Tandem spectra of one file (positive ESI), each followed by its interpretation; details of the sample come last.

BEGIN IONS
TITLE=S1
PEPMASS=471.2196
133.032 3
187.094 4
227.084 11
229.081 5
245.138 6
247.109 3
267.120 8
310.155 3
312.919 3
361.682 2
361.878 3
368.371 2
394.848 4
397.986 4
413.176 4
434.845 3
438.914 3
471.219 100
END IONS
Ion formula probably C21H36NaO10+. A better scan would help confirm this. Elutes at 255 s.

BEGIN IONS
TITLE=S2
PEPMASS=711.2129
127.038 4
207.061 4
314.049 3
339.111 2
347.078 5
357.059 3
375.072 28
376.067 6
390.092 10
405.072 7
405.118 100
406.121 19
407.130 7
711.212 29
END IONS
Ion C32H39O18+, likely [M+H]+ of C32H38O18; structure open. Elutes at 221 s.
Assigned peaks: 347.078: C10H19O13+; 405.118: C20H21O9+; 407.130: C20H23O9+; 711.212: precursor

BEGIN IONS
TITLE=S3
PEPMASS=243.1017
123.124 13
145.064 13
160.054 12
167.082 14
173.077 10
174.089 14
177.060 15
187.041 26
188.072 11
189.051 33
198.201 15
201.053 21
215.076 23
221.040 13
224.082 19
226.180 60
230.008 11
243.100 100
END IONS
Ion formula probably C15H15O3+. A better scan would help confirm this. Some main peaks are unassigned, so the spectrum may be mixed. Elutes at 256 s.

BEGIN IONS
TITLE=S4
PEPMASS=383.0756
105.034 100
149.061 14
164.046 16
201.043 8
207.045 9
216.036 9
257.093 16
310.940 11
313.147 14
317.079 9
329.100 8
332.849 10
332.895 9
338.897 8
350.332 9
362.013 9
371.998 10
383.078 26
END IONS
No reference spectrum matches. Tentative formulas, best first: C17H15F3N2O3P+ (score 0.18, explains 56%). Elutes at 218 s.

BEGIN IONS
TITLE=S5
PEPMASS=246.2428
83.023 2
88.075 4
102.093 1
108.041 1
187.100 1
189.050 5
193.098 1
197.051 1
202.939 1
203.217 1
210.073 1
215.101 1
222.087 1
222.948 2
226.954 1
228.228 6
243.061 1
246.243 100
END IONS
Ion formula probably C14H32NO2+. Elutes at 251 s.

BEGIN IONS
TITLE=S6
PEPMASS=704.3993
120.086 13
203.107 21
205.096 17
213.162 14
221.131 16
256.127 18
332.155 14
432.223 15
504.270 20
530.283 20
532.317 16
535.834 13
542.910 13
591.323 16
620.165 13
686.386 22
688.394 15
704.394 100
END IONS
Ion C34H54N7O9+, likely [M+H]+ of C34H53N7O9; structure open. A better scan would help confirm this. Elutes at 268 s.
Assigned peaks: 203.107: C13H15O2+; 205.096: C11H13N2O2+; 213.162: C16H21+; 221.131: C17H17+; 256.127: C11H18N3O4+; 332.155: C12H22N5O6+; 686.386: C34H52N7O8+ (loss of H2O); 704.394: precursor

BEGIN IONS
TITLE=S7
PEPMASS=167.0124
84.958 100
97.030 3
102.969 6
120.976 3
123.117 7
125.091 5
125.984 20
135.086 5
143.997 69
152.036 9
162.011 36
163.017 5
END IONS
Likely inorganic or metal-containing ion. Elutes at 249 s.

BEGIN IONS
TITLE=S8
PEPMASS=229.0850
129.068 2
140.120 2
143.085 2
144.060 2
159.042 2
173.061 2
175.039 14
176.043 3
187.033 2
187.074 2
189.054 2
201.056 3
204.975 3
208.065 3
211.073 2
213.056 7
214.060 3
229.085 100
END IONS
Ion formula probably C14H13O3+. Elutes at 229 s.

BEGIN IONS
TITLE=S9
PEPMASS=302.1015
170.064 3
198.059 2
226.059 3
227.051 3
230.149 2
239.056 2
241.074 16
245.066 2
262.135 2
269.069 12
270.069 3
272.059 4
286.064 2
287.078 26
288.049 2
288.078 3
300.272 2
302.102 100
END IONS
Ion formula probably C16H16NO5+. A better scan would help confirm this. Elutes at 262 s.
Possible structures for C16H15NO5 [M+H]+ (probability): 3-hydroxy-1,5,6-trimethoxy-10H-acridin-9-one, COc1ccc2c(=O)c3c(OC)cc(O)cc3[nH]c2c1OC 0.10; Citpressine I, COc1cc(O)c2c(=O)c3ccc(O)c(OC)c3n(C)c2c1 0.07; 1,5-dihydroxy-2,3-dimethoxy-10-methyl-9-acridone, COc1cc2c(c(O)c1OC)c(=O)c1cccc(O)c1n2C 0.04; grandisine I, COc1cc(O)c2c(=O)c3ccc(OC)c(O)c3n(C)c2c1 0.04; not listed 0.75

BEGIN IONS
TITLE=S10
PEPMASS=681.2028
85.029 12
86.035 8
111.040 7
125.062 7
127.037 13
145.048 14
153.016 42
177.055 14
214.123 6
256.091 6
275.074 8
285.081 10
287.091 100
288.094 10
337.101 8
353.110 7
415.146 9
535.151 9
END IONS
Ion formula probably C31H37O17+. Elutes at 233 s.
Possible structures for C31H36O17 [M+H]+ (probability): CC(=O)OCC1OC(OC2C(O)C(C)OC(Oc3ccc(O)cc3C3CC(=O)c4c(O)cc(O)cc4O3)C2OC(C)=O)C(O)C(O)C1O 0.06; COc1ccc(C2CC(=O)c3c(O)cc(OC4OC(COC(=O)CC(=O)O)C(O)C(O)C4OC4OC(C)C(O)C(O)C4O)cc3O2)cc1 (in silico) 0.05; not listed 0.89
Assigned peaks: 85.029: C4H5O2+; 127.037: C6H7O3+; 145.048: C6H9O4+; 153.016: C7H5O4+; 177.055: C10H9O3+; 275.074: C11H15O8+; 285.081: C9H17O10+; 287.091: C16H15O5+; 415.146: C15H27O13+

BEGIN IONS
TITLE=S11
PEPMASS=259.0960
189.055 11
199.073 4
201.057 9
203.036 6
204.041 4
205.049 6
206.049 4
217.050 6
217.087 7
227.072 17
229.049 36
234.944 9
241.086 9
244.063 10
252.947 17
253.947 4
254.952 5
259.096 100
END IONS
Composition C15H15O4+; not identified further. Elutes at 266 s.

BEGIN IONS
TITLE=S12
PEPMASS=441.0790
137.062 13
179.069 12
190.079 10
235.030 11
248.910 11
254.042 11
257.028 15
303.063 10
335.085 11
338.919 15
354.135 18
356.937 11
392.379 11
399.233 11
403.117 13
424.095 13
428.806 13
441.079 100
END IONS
Composition C20H18NaO10+; not identified further. Another ion of the same compound would help confirm this. Elutes at 218 s.

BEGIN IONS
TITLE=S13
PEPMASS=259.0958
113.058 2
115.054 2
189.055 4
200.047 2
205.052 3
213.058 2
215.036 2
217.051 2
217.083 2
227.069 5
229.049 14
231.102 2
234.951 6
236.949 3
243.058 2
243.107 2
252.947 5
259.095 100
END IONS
Ion formula probably C15H15O4+. Elutes at 235 s.

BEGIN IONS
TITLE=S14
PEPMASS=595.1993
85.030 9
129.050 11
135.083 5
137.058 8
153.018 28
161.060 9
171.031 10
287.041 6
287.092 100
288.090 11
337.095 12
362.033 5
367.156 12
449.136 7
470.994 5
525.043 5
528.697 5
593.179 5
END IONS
Ion C28H35O14+, likely [M+H]+ of C28H34O14; structure open. Likely class: Flavonoids. Elutes at 217 s.
Assigned peaks: 137.058: C8H9O2+; 153.018: C7H5O4+; 161.060: C10H9O2+; 287.041: C11H11O9+; 287.092: C16H15O5+; 337.095: C9H21O13+; 367.156: C15H27O10+

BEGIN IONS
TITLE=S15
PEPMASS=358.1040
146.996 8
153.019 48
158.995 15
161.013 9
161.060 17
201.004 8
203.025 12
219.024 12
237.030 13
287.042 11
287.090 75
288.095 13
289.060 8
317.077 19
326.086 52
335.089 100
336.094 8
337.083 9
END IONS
Likely metal adduct ion. Elutes at 208 s.

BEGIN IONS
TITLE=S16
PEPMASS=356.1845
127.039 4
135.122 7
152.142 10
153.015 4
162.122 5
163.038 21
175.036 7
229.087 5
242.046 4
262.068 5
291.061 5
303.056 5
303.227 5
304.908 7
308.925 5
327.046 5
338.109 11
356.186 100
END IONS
Ion formula probably C21H26NO4+. A better scan would help confirm this. Elutes at 230 s.

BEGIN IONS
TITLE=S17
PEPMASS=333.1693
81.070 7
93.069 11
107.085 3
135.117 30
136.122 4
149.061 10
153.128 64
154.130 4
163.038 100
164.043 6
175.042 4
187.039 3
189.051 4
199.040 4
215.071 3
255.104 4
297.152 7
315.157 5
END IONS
Tentatively Marmin, CC(=CCOc1ccc2ccc(=O)oc2c1)CCC(O)C(C)(C)O (C19H24O5, [M+H]+). Elutes at 264 s.
Possible structures for C19H24O5 [M+H]+ (probability): Marmin, CC(=CCOc1ccc2ccc(=O)oc2c1)CCC(O)C(C)(C)O 0.62; not listed 0.38
Assigned peaks: 81.070: C6H9+; 93.069: C7H9+; 135.117: C10H15+; 153.128: C10H17O+; 163.038: C9H7O3+; 315.157: C19H23O4+ (loss of H2O)

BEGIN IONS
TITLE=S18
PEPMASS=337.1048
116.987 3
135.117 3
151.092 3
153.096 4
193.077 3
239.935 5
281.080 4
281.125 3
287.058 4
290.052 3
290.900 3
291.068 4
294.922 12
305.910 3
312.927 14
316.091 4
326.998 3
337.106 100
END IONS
Ion formula probably C20H17O5+. A better scan would help confirm this. Elutes at 211 s.

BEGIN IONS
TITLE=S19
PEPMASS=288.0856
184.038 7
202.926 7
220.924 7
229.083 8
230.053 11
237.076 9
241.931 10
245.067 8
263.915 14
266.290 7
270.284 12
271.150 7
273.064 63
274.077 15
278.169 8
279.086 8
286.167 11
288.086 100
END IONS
Ion formula probably C15H14NO5+. A better scan would help confirm this. Elutes at 252 s.

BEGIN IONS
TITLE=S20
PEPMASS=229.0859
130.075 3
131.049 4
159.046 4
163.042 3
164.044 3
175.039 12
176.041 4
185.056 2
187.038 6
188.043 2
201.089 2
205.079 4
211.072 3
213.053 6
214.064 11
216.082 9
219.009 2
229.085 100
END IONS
Composition C14H13O3+; not identified further. Elutes at 263 s.

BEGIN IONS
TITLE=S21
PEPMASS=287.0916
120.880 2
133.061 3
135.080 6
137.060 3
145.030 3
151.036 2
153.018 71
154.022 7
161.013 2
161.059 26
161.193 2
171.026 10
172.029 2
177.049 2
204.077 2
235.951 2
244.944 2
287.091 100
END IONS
Likely isosakuranetin, COc1ccc(C2CC(=O)c3c(O)cc(O)cc3O2)cc1 (C16H14O5, [M+H]+). Likely class: Flavonoids. Elutes at 214 s.
Possible structures for C16H14O5 [M+H]+ (probability): isosakuranetin, COc1ccc(C2CC(=O)c3c(O)cc(O)cc3O2)cc1 0.87; not listed 0.13
Assigned peaks: 135.080: C9H11O+; 153.018: C7H5O4+; 161.059: C10H9O2+; 287.091: precursor

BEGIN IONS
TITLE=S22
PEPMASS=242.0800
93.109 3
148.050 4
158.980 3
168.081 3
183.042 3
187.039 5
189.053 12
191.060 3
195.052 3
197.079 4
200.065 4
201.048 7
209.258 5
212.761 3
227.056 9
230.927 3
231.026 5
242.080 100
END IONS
Composition C14H12NO3+; not identified further. A better scan would help confirm this. Elutes at 253 s.

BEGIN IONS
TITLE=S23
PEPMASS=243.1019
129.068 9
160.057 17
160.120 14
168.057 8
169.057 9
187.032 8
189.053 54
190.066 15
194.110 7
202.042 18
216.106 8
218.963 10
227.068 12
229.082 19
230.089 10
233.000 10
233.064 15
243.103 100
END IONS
Composition C15H15O3+; not identified further. A better scan would help confirm this. Elutes at 220 s.

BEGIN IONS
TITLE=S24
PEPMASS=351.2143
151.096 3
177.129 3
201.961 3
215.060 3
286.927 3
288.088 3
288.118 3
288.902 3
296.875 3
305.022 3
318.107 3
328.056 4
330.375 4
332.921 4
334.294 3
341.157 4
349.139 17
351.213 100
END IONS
Composition C18H32NaO5+; not identified further. Another ion of the same compound would help confirm this. Elutes at 248 s.

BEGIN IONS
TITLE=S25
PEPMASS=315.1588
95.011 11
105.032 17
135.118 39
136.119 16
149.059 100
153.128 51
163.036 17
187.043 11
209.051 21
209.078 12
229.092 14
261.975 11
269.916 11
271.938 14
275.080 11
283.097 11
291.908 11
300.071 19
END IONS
Ion formula probably C19H23O4+. Elutes at 265 s.

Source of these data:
Organism or sample type: Citrus sinensis
MS platform: maXis 4G
Preparation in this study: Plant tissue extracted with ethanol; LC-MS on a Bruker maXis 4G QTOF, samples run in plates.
Sample: health: Sick; genotype: rootstock: 897 (Cleo x Flying Dragon Trifoliate); strain: Ruby Red; material: Budwood; hlb disease rating: 4.5
Title: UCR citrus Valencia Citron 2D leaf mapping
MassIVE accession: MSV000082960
